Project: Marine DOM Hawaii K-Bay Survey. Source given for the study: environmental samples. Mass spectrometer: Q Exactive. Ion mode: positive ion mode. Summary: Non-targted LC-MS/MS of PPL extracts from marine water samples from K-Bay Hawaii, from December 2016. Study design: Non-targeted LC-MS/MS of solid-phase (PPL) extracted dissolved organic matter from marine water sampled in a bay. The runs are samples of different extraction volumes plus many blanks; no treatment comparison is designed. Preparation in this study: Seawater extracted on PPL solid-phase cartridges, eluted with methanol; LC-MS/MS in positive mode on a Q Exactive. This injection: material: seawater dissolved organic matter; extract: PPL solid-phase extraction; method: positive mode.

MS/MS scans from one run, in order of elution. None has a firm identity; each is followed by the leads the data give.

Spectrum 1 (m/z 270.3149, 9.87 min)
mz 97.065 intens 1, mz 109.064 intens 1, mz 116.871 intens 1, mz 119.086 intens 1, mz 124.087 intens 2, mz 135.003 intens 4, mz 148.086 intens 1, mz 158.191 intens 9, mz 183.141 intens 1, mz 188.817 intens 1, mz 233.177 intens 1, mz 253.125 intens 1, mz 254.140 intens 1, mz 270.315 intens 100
Ion formula probably C18H40N+.

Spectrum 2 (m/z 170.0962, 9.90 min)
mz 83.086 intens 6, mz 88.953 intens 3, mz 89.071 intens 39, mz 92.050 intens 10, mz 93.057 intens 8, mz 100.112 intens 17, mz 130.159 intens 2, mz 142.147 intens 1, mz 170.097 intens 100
The ion is C12H12N+.

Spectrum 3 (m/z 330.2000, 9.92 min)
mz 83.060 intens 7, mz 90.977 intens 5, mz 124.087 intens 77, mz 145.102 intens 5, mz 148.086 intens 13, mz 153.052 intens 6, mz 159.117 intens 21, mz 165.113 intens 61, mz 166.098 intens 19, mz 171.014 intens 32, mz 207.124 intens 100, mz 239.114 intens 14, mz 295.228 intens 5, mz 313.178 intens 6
Formula: undetermined. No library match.

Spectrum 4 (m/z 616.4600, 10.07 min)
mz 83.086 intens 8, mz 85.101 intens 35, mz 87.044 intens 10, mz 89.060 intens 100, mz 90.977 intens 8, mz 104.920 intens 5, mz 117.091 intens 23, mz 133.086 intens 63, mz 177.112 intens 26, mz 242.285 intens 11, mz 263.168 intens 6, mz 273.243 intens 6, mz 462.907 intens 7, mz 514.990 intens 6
[M+NH4]+ of C30H62O11; a weak lead is CCCCCCCCCCOCCOCCOCCOCCOCCOCCOCCOCCOCCOCCO or something close to it. Likely class: Organooxygen compounds. (p = 0.60).
Candidates for C30H62O11 [M+NH4]+, with the chance of each: 60% CCCCCCCCCCOCCOCCOCCOCCOCCOCCOCCOCCOCCOCCO; 40% not listed
Peak formulas, by exact mass: m/z 273.243 C16H33O3+; m/z 242.285 C16H36N+; m/z 177.112 C8H17O4+; m/z 133.086 C6H13O3+; m/z 117.091 C6H13O2+; m/z 89.060 C4H9O2+; m/z 87.044 C4H7O2+; m/z 85.101 C6H13+; m/z 83.086 C6H11+

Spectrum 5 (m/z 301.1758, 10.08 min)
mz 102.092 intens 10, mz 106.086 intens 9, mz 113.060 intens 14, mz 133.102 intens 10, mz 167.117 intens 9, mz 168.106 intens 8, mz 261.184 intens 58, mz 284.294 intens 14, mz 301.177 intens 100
Ion formula probably C17H26NaO3+. This ion alone may not settle the call. (p = 0.81).
Peak formulas, by exact mass: m/z 301.177 precursor; m/z 133.102 C10H13+ (loss of C7H13NaO3); m/z 113.060 C6H9O2+ (loss of C11H17NaO)

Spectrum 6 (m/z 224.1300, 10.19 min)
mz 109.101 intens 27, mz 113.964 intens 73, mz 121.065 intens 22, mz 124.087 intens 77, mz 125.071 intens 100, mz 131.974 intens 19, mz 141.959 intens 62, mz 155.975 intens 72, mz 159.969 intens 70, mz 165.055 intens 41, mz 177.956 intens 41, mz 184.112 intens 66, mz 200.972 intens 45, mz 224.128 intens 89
Formula: undetermined. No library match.

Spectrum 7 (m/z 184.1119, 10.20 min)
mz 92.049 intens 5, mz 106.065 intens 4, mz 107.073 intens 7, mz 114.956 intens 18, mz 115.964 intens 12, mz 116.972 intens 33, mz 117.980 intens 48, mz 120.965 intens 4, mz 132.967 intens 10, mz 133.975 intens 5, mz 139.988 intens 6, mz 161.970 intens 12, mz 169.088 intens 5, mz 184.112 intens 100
Reads as inorganic or metal-containing ion. (p = 0.80)

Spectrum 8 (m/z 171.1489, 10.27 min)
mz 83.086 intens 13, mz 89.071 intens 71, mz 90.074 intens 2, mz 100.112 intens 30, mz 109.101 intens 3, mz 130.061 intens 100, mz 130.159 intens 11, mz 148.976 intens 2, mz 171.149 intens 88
C9H19N2O+; most likely C9H18N2O as [M+H]+. No structure assigned. (p = 0.83).
Candidates for C9H18N2O [M+H]+, with the chance of each: 25% 2-amino-N-cyclohexylpropanamide, CC(N)C(=O)NC1CCCCC1; 12% 1-Cyclohexyl-3-ethylurea, CCNC(=O)NC1CCCCC1; 63% not listed
Peak formulas, by exact mass: m/z 171.149 precursor; m/z 100.112 C6H14N+ (loss of C3H5NO); m/z 89.071 C3H9N2O+ (loss of C6H10); m/z 83.086 C6H11+ (loss of C3H8N2O)

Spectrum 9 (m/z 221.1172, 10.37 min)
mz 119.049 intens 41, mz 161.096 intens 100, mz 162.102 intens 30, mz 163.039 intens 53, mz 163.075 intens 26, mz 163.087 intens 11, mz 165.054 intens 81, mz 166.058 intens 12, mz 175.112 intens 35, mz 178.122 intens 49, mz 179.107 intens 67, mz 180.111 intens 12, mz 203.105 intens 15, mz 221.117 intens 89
C13H17O3+; most likely C13H16O3 as [M+H]+. No structure assigned. (p = 0.77).
Candidates for C13H16O3 [M+H]+, with the chance of each: 10% 1-(5-Acetyl-2-hydroxyphenyl)-3-methylbutan-1-one, CC(=O)c1ccc(O)c(C(=O)CC(C)C)c1; 3% 7-tert-butyl-1-oxaspiro[4.5]deca-6,9-diene-2,8-dione, CC(C)(C)C1=CC2(C=CC1=O)CCC(=O)O2; 87% not listed
Peak formulas, by exact mass: m/z 221.117 precursor; m/z 203.105 C13H15O2+ (loss of H2O); m/z 179.107 C11H15O2+ (loss of C2H2O); m/z 175.112 C12H15O+ (loss of CH2O2); m/z 165.054 C9H9O3+ (loss of C4H8); m/z 163.075 C10H11O2+ (loss of C3H6O); m/z 163.039 C9H7O3+ (loss of C4H10); m/z 161.096 C11H13O+ (loss of C2H4O2); m/z 119.049 C8H7O+ (loss of C5H10O2)

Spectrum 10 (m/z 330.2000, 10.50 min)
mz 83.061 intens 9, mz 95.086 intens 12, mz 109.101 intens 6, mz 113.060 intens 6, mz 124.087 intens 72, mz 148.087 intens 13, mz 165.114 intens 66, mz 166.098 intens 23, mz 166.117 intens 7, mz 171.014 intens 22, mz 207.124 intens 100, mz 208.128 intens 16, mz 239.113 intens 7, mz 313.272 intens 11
Formula: undetermined. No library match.

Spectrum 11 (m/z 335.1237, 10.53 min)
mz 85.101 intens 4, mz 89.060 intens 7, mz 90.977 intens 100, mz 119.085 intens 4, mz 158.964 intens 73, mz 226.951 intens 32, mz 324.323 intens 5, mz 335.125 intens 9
The ion is C19H20NaO4+. This ion alone may not settle the call. Much of the strong signal is not assigned to this ion.

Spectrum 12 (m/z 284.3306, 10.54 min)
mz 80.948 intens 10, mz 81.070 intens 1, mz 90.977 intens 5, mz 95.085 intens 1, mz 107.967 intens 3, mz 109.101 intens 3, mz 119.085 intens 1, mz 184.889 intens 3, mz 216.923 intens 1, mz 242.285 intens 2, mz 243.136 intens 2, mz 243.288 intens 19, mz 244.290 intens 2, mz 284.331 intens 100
Precursor loses C3H6 to 242.285. Formula: undetermined. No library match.

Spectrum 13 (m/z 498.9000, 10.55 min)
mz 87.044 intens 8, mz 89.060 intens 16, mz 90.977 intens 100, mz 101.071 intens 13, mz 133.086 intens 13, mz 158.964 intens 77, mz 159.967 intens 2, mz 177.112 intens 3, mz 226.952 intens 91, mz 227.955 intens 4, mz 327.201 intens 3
Probably not a sample metabolite as such: salt cluster ion, C7H3O10F6Na6+. (p = 0.96)

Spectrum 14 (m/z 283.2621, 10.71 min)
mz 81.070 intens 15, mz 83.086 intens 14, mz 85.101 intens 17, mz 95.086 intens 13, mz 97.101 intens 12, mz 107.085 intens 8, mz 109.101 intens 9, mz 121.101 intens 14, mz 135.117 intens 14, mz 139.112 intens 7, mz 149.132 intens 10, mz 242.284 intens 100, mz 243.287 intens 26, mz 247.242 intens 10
C18H35O2+; most likely C18H34O2 as [M+H]+. No structure assigned. Much of the strong signal is not assigned to this ion.

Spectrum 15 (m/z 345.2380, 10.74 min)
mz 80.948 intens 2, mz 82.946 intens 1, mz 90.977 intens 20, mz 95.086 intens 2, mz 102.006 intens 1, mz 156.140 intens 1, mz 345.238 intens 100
Formula: undetermined. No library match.
